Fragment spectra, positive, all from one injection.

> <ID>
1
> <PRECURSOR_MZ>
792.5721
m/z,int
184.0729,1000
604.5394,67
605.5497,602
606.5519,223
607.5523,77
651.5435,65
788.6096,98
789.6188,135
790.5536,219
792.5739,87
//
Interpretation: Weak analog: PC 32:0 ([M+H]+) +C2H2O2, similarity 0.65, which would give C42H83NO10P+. Eluted at 535 s.

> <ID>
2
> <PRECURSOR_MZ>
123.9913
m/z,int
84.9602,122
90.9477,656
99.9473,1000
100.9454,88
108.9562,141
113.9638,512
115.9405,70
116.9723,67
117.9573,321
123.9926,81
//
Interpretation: Likely inorganic or metal-containing ion. (p = 0.80). Eluted at 901 s.

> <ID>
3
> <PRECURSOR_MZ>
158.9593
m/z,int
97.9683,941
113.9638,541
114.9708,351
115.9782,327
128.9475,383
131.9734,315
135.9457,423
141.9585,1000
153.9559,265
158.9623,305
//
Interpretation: Likely inorganic or metal-containing ion. This scan alone may not settle the call. (p = 0.69). Eluted at 901 s.

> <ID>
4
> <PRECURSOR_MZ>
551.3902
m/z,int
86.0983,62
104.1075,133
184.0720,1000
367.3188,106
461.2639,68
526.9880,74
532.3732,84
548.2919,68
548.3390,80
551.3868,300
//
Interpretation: Best ion formula, uncertain: C28H57NO7P+. The selected precursor is its M+1 isotope peak. (p = 0.59). Eluted at 338 s.

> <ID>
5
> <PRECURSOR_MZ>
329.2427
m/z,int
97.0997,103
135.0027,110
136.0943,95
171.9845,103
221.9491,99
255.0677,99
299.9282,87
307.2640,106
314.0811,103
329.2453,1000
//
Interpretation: Best ion formula, uncertain: C20H34NaO2+. This scan alone may not settle the call. Eluted at 453 s.

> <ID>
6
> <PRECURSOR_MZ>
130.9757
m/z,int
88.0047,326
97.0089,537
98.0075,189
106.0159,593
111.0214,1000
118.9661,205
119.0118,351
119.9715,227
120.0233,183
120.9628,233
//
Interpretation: Not annotated. Eluted at 886 s.

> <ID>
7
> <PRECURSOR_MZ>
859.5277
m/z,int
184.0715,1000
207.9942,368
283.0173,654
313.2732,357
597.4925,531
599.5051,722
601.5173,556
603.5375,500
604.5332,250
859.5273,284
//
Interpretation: Unassigned. Eluted at 553 s.

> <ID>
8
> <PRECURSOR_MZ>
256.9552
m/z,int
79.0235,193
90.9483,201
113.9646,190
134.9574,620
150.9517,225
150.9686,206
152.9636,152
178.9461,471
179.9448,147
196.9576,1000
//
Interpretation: Tentative formulas, best first: C9H5O5S2+ (score 0.08, explains 44%). Eluted at 900 s.

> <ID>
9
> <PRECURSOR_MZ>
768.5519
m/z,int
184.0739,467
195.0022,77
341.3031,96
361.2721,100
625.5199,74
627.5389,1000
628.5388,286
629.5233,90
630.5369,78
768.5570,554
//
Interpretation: The ion is C43H79NO8P+. Eluted at 419 s.

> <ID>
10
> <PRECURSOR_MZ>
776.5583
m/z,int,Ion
124.9980,126,
146.9807,159,
184.0727,1000,C5H15NO4P+
385.2747,122,
392.2854,102,
597.4886,87,
721.5005,61,
774.5806,94,
774.6448,63,
776.5601,171,C45H79NO7P+ (precursor)
//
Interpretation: Best ion formula, uncertain: C45H79NO7P+. Eluted at 567 s.

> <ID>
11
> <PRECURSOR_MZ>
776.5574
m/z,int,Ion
124.9980,66,
146.9815,170,
184.0718,1000,C5H15NO4P+
185.0760,83,
385.2768,102,C28H35N+•
597.4857,94,
637.5552,130,C43H73O3+
638.5573,69,
721.4861,75,
776.5582,128,C45H79NO7P+ (precursor)
//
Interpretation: Likely formula C45H78NO7P ([M+H]+, ion C45H79NO7P+). Likely class: Glycerophospholipids. (p = 0.84). Eluted at 590 s.

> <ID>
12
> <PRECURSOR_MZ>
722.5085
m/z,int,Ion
184.0726,1000,C5H15NO4P+
359.2543,140,C23H35O3+
364.2634,71,C25H34NO+
542.4933,145,C36H64NO2+
581.4977,72,
583.5076,100,C39H67O3+
666.4831,183,C38H69NO6P+ (C3H4O lost)
719.5781,107,
720.5820,198,
722.5117,142,C41H73NO7P+ (precursor)
//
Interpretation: Best ion formula, uncertain: C41H73NO7P+. Likely class: Glycerophospholipids. (p = 0.89). Eluted at 672 s.

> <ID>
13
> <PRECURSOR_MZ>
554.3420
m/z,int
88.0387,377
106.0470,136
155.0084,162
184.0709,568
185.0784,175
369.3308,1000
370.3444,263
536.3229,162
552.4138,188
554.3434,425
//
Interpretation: The ion is C26H53NO9P+. This scan alone may not settle the call. Eluted at 403 s.

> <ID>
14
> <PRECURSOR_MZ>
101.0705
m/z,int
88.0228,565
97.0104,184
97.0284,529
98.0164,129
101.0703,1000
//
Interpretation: Best ion formula, uncertain: C4H9N2O+. This scan alone may not settle the call. Much of the strong signal is not assigned to this ion. Eluted at 416 s.

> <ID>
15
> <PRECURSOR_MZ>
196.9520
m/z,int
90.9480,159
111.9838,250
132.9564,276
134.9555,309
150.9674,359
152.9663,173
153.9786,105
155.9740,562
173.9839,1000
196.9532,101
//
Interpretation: Likely inorganic or metal-containing ion. (p = 0.80). Eluted at 900 s.

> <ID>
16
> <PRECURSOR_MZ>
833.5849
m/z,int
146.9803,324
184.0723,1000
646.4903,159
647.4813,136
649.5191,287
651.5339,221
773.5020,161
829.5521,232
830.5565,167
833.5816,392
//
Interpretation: Probably PC 40:7, C48H82NO8P, as [M+H]+. The selected precursor is its M+1 isotope peak. (p = 0.72). Eluted at 716 s.

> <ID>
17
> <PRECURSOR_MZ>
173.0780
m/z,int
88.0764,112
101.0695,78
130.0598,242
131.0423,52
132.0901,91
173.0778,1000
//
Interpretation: Fragments with one fitting formula: 101.0695 C4H9N2O+. Eluted at 703 s.

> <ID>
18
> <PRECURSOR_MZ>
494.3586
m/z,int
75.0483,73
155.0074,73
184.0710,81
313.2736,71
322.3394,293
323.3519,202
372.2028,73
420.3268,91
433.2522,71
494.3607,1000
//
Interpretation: Best ion formula, uncertain: C25H53NO6P+. Eluted at 409 s.

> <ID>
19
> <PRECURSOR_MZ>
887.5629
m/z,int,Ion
283.0174,837,
341.3072,229,
625.5143,84,
627.5355,1000,C41H71O4+
628.5394,520,C41H72O4+•
629.5492,222,C41H73O4+
883.5186,134,
884.5384,118,
885.5347,286,
887.5563,130,C47H84O13P+ (precursor)
//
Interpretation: A weak lead: PI 38:4, C47H83O13P, [M+H]+. This spectrum alone may not be enough to confirm it. (p = 0.51). Eluted at 882 s.

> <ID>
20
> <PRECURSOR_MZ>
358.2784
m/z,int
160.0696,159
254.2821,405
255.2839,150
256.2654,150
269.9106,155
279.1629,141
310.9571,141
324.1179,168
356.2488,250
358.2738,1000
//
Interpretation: No confident match or formula. Eluted at 394 s.

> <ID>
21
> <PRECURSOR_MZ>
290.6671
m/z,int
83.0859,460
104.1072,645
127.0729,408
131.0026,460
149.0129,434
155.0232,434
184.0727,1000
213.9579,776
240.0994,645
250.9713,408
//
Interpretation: Fragments with one fitting formula: 83.0859 C6H11+. Eluted at 326 s.

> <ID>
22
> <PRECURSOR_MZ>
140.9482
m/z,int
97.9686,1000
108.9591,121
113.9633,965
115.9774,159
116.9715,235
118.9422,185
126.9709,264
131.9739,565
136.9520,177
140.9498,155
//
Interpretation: Likely inorganic or metal-containing ion. (p = 0.80). Eluted at 901 s.

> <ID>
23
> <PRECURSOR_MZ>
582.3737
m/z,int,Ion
104.1051,236,
106.0484,243,C3H8NO3+
184.0719,605,C5H15NO4P+
397.3693,1000,C25H49O3+
398.3677,226,
410.3633,155,C25H48NO3+
411.3699,123,
477.3286,176,
580.4350,757,
582.3735,841,C28H57NO9P+ (precursor)
//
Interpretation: A weak lead: LPS 22:0, C28H56NO9P, [M+H]+. (p = 0.68). Eluted at 487 s.

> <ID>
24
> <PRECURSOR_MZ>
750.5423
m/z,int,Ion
184.0721,1000,C5H15NO4P+
361.2738,360,C23H37O3+
362.2825,302,
385.2734,567,C25H37O3+
386.2753,283,
387.2951,267,
609.5336,237,C38H74O3P+
747.5119,605,
748.5231,564,
750.5450,948,C43H77NO7P+ (precursor)
//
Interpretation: Best ion formula, uncertain: C43H77NO7P+. Likely class: Glycerophospholipids. (p = 0.65). Eluted at 771 s.

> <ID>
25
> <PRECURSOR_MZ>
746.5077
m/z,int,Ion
184.0728,1000,
361.2714,289,
364.2641,132,C25H34NO+
385.2725,209,
390.2763,148,
602.5234,168,
605.5479,143,
703.4671,172,C39H69NaO7P+ (C2H5N lost)
744.5591,182,
746.5112,483,C41H74NNaO7P+ (precursor)
//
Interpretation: Best ion formula, uncertain: C41H74NNaO7P+. (p = 0.59). Eluted at 732 s.

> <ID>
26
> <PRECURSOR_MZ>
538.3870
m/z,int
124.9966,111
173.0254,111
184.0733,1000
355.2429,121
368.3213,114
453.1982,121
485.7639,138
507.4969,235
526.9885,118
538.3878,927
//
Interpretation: Likely formula C27H56NO7P ([M+H]+, ion C27H57NO7P+). Eluted at 361 s.

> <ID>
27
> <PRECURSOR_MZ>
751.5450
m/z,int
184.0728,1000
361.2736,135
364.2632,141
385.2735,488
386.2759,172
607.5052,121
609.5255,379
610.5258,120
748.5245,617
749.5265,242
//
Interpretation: Best ion formula, uncertain: C43H77NO7P+. The selected precursor is its M+1 isotope peak. (p = 0.55). Eluted at 716 s.

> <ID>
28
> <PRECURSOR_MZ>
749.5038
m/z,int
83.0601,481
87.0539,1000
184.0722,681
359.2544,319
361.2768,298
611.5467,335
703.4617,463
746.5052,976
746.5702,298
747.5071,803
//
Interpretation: Neutral losses: C2H6O to 703.4617. Fragments with one fitting formula: 87.0539 C3H7N2O+, 83.0601 C4H7N2+. Eluted at 797 s.

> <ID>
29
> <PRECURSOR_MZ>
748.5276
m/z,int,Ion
184.0732,1000,C5H15NO4P+
185.0762,77,
361.2718,208,C23H37O3+
577.5212,65,
604.5387,79,
605.5472,140,C39H73O4+
745.4929,66,
745.5958,135,
746.6024,292,
748.5285,264,C43H75NO7P+ (precursor)
//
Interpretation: Best ion formula, uncertain: C43H75NO7P+. Likely class: Glycerophospholipids. (p = 0.86). Eluted at 662 s.

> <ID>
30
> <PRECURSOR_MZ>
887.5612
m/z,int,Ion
121.1015,93,C9H13+
160.1013,68,
269.2304,70,
283.0121,113,
341.3087,92,
342.3086,85,
625.5085,76,
627.5327,1000,C41H71O4+
628.5375,436,
629.5518,368,C41H73O4+
//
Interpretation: Probably PI 38:4, C47H83O13P, as [M+H]+. (p = 0.84). Eluted at 365 s.

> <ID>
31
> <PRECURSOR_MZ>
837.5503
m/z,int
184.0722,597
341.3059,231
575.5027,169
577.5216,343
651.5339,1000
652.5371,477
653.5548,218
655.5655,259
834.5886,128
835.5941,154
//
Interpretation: Probably PS 40:6, C46H78NO10P, as [M+H]+. The selected precursor is its M+1 isotope peak. (p = 0.83). Eluted at 445 s.

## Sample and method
Organism or sample type: Mus musculus
Acquired on: maXis
Health: autism spectrum disorder model
Data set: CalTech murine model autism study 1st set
